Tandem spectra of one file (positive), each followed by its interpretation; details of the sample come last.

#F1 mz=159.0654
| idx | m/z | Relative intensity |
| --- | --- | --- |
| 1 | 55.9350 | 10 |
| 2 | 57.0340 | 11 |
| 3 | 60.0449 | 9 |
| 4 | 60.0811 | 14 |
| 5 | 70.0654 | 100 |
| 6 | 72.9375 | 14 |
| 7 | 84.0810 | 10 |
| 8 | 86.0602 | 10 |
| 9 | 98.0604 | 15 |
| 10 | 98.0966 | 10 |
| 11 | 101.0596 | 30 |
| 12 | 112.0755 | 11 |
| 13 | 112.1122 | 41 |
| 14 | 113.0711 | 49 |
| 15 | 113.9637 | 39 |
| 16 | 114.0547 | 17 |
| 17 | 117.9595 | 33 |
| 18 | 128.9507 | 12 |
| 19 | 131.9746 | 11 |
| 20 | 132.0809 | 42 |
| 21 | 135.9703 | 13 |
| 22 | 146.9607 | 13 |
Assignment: Low-mass fragments fit 114.0547 C5H8NO2+, 113.0711 C5H9N2O+, 101.0596 C5H9O2+, 98.0604 C5H8NO+, 86.0602 C4H8NO+, 57.0340 C3H5O+. Formula: undetermined. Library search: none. Retention 0.6 min.

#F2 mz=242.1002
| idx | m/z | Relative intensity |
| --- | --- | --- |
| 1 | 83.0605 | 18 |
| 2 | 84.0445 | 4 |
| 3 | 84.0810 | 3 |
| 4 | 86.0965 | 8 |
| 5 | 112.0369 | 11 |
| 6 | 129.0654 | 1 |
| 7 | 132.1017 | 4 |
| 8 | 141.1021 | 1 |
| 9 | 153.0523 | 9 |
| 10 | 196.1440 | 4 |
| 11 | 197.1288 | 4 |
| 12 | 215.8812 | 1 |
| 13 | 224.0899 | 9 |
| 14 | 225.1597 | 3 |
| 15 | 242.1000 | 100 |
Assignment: Likely pantothenic acid, CC(C)(CO)C(O)C(=O)NCCC(=O)O (C9H17NO5, [M+Na]+). (p = 0.87). Retention 0.6 min.
Peak assignments: 84.0445 C4H6NO+; 84.0810 C5H10N+; 86.0965 C5H12N+; 112.0369 C3H7NNaO2+; 132.1017 C6H14NO2+; 153.0523 C6H10NaO3+ loss of C3H7NO2; 224.0899 C9H15NNaO4+ loss of H2O; 242.1000 C9H17NNaO5+ (precursor)
Structure candidates for C9H17NO5 [M+Na]+, most likely first: pantothenic acid, CC(C)(CO)C(O)C(=O)NCCC(=O)O, p=0.87; not listed, p=0.13

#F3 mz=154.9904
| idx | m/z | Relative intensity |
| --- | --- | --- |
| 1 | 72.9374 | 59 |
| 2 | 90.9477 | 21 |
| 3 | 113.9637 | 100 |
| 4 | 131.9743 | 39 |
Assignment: Likely inorganic or metal-containing ion. (p = 0.80). Retention 0.6 min.

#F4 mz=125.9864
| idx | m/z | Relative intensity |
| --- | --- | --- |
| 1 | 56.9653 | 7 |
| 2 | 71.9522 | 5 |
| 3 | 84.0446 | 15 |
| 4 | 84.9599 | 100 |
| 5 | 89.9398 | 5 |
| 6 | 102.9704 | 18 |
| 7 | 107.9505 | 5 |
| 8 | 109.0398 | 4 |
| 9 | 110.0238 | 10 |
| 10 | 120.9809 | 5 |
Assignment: Likely calcium adduct ion: CaC3H4NO2+. (p = 0.65). Retention 0.6 min.

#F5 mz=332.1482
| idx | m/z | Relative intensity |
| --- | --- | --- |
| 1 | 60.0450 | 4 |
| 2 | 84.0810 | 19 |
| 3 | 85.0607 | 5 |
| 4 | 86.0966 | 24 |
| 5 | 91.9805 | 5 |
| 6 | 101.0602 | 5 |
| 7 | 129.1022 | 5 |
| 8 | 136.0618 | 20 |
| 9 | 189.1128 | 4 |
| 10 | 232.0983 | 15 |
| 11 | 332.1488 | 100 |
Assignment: Ion formula probably C18H22NO5+. A better scan would help confirm this. (p = 0.75). Retention 0.6 min.
Peak assignments: 60.0450 C2H6NO+; 84.0810 C5H10N+; 86.0966 C5H12N+; 101.0602 C5H9O2+; 189.1128 C9H17O4+; 332.1488 C18H22NO5+ (precursor)

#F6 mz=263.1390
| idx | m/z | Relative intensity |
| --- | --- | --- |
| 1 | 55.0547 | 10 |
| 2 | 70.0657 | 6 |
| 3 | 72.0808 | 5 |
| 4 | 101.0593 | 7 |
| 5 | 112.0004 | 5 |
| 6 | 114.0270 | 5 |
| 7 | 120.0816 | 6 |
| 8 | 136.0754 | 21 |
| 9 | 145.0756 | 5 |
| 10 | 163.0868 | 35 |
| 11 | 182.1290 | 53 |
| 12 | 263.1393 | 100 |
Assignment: Ion formula C14H19N2O3+; adduct and structure open. A better scan would help confirm this. (p = 0.92). Retention 0.6 min.
Peak assignments: 55.0547 C4H7+; 70.0657 C4H8N+; 72.0808 C4H10N+; 101.0593 C5H9O2+; 120.0816 C8H10N+; 136.0754 C8H10NO+; 145.0756 C9H9N2+; 163.0868 C9H11N2O+; 263.1393 C14H19N2O3+ (precursor)

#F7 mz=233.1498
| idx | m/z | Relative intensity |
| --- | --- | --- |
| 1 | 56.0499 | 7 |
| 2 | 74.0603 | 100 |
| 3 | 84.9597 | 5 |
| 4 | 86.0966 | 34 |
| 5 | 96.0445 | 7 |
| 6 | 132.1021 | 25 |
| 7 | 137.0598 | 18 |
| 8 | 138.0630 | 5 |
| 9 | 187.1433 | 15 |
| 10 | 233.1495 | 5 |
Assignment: Ion C10H21N2O4+, likely [M+H]+ of C10H20N2O4; structure open. (p = 0.96). Retention 0.6 min.
Peak assignments: 56.0499 C3H6N+; 74.0603 C3H8NO+; 86.0966 C5H12N+; 96.0445 C5H6NO+; 132.1021 C6H14NO2+; 137.0598 C8H9O2+ loss of C2H12N2O2; 187.1433 C9H19N2O2+ loss of CH2O2; 233.1495 C10H21N2O4+ (precursor)
Structure candidates for C10H20N2O4 [M+H]+, most likely first: Threonylleucine, CC(C)CC(NC(=O)C(N)C(C)O)C(=O)O, p=0.30; Thr-Ile, CCC(C)C(NC(=O)C(N)C(C)O)C(=O)O, p=0.10; not listed, p=0.60

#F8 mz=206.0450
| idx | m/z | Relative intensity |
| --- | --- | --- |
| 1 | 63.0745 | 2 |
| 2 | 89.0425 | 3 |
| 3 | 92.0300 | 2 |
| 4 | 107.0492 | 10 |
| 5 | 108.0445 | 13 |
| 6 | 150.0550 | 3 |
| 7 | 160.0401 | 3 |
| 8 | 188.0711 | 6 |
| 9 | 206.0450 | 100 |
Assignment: Ion formula probably C10H8NO4+. (p = 0.63). Retention 0.6 min.
Peak assignments: 107.0492 C7H7O+ loss of C3HNO3; 108.0445 C6H6NO+ loss of C4H2O3; 150.0550 C8H8NO2+ loss of C2O2; 160.0401 C9H6NO2+ loss of CH2O2; 206.0450 C10H8NO4+ (precursor)

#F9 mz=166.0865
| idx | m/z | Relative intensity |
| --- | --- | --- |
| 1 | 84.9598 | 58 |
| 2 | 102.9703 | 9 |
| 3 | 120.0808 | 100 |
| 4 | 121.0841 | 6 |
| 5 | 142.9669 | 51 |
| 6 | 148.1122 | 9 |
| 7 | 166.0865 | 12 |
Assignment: Likely Phenylalanine, NC(Cc1ccccc1)C(=O)O (C9H11NO2, [M+H]+). Retention 0.7 min.

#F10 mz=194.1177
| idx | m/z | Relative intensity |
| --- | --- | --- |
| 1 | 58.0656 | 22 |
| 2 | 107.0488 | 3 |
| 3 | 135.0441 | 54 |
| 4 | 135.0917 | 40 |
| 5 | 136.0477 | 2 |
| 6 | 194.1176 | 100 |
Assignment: [M]+ of C11H16NO2; best candidate, uncertain: (4-carboxyphenyl)methyl-trimethylazanium, C[N+](C)(C)Cc1ccc(C(=O)O)cc1. (p = 0.54). Retention 0.7 min.
Peak assignments: 58.0656 C3H8N+; 107.0488 C7H7O+ loss of C4H9NO; 135.0441 C8H7O2+ loss of C3H9N; 194.1176 C11H16NO2+ (precursor)
Structure candidates for C11H16NO2 [M]+, most likely first: (4-carboxyphenyl)methyl-trimethylazanium, C[N+](C)(C)Cc1ccc(C(=O)O)cc1, p=0.54; (3-carboxyphenyl)methyl-trimethylazanium, C[N+](C)(C)Cc1cccc(C(=O)O)c1, p=0.06; not listed, p=0.40

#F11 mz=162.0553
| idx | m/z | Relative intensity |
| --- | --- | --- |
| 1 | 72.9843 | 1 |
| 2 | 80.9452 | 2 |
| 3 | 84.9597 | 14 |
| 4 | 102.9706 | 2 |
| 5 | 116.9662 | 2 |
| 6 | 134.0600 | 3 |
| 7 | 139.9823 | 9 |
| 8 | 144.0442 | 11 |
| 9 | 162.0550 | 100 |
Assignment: Ion formula probably C9H8NO2+. Retention 0.7 min.

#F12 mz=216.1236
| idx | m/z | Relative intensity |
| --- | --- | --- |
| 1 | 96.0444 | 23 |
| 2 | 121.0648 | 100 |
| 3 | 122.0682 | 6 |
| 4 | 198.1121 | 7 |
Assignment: Ion C10H18NO4+, likely [M+H]+ of C10H17NO4; structure open. (p = 0.85). Retention 0.7 min.
Peak assignments: 96.0444 C5H6NO+; 121.0648 C8H9O+ loss of C2H9NO3; 198.1121 C10H16NO3+ loss of H2O

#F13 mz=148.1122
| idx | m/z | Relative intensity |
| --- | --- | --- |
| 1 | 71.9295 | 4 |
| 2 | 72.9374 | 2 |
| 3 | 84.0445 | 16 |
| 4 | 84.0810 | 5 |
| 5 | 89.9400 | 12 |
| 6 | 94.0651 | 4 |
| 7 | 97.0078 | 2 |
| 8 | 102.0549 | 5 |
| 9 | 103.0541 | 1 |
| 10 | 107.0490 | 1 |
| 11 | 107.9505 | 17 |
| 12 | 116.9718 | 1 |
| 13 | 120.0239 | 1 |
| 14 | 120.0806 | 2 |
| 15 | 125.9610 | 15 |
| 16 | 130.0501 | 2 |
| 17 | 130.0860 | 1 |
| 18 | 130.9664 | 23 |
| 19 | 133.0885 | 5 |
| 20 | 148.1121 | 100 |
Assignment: Ion formula probably C10H14N+. This ion alone may not settle the call. Retention 0.7 min.

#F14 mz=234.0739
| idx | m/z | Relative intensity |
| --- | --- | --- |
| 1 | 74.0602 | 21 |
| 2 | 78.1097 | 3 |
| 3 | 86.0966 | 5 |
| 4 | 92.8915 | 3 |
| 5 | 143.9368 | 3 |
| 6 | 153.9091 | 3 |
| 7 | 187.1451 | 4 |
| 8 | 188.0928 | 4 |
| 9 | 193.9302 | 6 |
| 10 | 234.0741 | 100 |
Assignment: Ion formula probably C10H13NNaO4+. This ion alone may not settle the call. Retention 0.7 min.

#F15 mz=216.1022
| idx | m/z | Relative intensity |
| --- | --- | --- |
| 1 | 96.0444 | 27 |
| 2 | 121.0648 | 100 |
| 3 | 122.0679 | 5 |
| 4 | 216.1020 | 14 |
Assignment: Ion C13H14NO2+, likely [M+H]+ of C13H13NO2; structure open. (p = 0.80). Retention 0.7 min.
Peak assignments: 96.0444 C5H6NO+; 121.0648 C8H9O+ loss of C5H5NO; 216.1020 C13H14NO2+ (precursor)

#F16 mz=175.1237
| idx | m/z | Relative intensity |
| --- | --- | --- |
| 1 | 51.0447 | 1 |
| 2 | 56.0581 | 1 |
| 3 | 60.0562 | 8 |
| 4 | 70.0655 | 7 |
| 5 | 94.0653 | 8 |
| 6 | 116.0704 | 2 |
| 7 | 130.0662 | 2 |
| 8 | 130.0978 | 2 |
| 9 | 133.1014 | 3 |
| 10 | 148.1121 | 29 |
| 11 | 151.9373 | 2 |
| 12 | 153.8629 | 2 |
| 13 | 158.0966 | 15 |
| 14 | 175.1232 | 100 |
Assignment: Ion C11H15N2+, likely [M+H]+ of C11H14N2; structure open. (p = 0.84). Retention 0.7 min.
Peak assignments: 70.0655 C4H8N+; 94.0653 C6H8N+ loss of C5H7N; 133.1014 C10H13+ loss of CH2N2; 148.1121 C10H14N+ loss of HCN; 158.0966 C11H12N+ loss of NH3; 175.1232 C11H15N2+ (precursor)

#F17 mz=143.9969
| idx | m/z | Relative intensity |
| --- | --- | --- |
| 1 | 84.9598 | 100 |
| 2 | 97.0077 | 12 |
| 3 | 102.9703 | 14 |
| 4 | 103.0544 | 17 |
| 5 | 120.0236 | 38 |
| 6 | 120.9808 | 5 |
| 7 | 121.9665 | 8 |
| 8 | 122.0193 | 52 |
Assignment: Likely inorganic or metal-containing ion. A better scan would help confirm this. (p = 0.78). Retention 0.7 min.

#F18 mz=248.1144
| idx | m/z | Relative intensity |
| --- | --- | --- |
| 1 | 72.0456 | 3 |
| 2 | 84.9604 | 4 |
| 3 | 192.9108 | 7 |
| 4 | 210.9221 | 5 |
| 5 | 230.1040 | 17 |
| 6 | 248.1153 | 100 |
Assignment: Ion formula probably C11H14N5O2+. A better scan would help confirm this. Retention 0.7 min.

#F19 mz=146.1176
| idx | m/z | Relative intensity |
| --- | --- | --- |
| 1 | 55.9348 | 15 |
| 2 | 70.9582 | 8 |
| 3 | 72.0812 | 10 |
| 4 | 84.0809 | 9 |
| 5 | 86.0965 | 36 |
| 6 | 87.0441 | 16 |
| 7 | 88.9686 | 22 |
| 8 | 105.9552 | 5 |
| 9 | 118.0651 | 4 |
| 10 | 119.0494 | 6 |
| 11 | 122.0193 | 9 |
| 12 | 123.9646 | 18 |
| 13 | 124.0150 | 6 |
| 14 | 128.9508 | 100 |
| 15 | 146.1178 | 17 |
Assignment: Ion formula C7H16NO2+; adduct and structure open. Much of the strong signal is not assigned to this ion. Retention 0.8 min.

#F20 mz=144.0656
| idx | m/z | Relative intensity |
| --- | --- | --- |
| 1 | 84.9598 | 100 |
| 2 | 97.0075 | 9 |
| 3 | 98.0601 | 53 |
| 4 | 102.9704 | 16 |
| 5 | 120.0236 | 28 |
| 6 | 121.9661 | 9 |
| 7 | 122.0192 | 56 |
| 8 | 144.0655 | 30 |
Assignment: Ion formula probably C6H10NO3+. This spectrum alone may not be enough to confirm it. Much of the strong signal is not assigned to this ion. Retention 1.0 min.

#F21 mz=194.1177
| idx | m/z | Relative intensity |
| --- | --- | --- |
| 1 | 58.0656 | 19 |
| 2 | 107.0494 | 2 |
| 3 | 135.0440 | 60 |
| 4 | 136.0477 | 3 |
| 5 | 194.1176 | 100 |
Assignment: [M]+ of C11H16NO2; best candidate, uncertain: (4-carboxyphenyl)methyl-trimethylazanium, C[N+](C)(C)Cc1ccc(C(=O)O)cc1. (p = 0.58). Retention 1.0 min.
Peak assignments: 58.0656 C3H8N+; 107.0494 C7H7O+ loss of C4H9NO; 135.0440 C8H7O2+ loss of C3H9N; 194.1176 C11H16NO2+ (precursor)
Structure candidates for C11H16NO2 [M]+, most likely first: (4-carboxyphenyl)methyl-trimethylazanium, C[N+](C)(C)Cc1ccc(C(=O)O)cc1, p=0.58; (3-carboxyphenyl)methyl-trimethylazanium, C[N+](C)(C)Cc1cccc(C(=O)O)c1, p=0.06; not listed, p=0.36

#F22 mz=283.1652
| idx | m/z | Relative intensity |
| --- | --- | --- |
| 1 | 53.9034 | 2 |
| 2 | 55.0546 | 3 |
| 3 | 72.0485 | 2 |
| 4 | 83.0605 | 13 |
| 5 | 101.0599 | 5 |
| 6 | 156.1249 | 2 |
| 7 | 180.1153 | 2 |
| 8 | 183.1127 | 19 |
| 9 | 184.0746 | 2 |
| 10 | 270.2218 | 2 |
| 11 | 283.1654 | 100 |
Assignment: Ion formula probably C14H23N2O4+. (p = 0.62). Retention 1.0 min.
Peak assignments: 55.0546 C4H7+; 83.0605 C4H7N2+; 101.0599 C5H9O2+; 183.1127 C9H15N2O2+; 283.1654 C14H23N2O4+ (precursor)
Structure candidates for C14H23N2O4 [M]+, most likely first: Cc1n(CCCCC(=O)O)cc[n+]1CCCCC(=O)O (in silico), p=0.16; not listed, p=0.84

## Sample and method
Organism or sample type: Rattus norvegicus
Instrument: Q Exactive
Setting: site MI
Extract: 50% MeOH
Material: cecum
Method: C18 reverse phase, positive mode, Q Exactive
Title: CMI - SEED - Cecum Metabolomics
